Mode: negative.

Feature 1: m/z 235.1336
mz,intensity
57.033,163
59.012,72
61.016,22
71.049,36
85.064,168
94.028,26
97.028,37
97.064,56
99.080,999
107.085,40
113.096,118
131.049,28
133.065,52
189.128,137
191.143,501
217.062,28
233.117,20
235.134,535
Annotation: Tentative composition C14H19O3-. CE 27.5.

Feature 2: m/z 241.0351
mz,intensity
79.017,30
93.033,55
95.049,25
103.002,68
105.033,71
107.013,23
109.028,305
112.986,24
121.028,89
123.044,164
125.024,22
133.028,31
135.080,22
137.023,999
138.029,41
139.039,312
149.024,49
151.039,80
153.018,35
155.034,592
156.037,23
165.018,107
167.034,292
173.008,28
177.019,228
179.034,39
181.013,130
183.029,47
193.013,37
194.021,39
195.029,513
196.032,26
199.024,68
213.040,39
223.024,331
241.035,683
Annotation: Ion formula C10H9O7-; adduct and structure open. CE 27.5.

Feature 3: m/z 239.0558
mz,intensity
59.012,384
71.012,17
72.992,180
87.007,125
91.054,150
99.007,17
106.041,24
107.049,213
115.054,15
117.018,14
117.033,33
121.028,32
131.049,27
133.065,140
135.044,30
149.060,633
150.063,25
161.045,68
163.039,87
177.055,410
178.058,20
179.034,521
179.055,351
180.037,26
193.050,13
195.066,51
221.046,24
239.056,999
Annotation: Tentative composition C11H11O6-. This spectrum alone may not be enough to confirm it. CE 27.5.

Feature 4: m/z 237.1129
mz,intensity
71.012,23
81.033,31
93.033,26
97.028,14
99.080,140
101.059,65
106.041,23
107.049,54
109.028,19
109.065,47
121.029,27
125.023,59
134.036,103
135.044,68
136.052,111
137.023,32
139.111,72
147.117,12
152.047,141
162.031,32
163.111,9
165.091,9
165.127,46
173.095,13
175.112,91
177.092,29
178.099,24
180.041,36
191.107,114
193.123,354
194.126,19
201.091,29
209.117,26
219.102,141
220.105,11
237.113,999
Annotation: Ion formula C13H17O4-; adduct and structure open. CE 27.5.

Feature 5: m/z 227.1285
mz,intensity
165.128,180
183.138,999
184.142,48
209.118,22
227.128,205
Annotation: Tentative composition C12H19O4-. This spectrum alone may not be enough to confirm it. CE 27.5.

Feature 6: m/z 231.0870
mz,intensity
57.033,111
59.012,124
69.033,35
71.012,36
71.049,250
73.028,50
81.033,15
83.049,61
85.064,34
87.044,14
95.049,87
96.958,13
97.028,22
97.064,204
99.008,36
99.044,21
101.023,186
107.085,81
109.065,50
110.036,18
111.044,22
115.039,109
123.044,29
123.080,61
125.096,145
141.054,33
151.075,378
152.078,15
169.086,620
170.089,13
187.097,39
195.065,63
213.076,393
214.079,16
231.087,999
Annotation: Precursor loses H2O to 213.076, 2 H2O to 195.065. No confident formula. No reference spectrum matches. CE 27.5.

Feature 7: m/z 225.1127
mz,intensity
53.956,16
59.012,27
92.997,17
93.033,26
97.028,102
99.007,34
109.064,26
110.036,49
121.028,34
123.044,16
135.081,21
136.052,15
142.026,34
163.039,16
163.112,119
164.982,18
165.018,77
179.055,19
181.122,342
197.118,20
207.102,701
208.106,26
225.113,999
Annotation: Tentative composition C12H17O4-. This spectrum alone may not be enough to confirm it. Estimated probability 0.59. CE 27.5.
Assigned peaks: 225.113 = C12H17O4- precursor | 207.102 = C12H15O3-

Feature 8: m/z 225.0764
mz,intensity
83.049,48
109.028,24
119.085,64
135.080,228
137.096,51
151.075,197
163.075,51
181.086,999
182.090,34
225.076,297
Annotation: Precursor loses CO2 to 181.086, C2H2O3 to 151.075. No confident formula. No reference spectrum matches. CE 27.5.

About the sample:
Study organism: Ginkgo biloba
MS platform: Q Exactive
Project: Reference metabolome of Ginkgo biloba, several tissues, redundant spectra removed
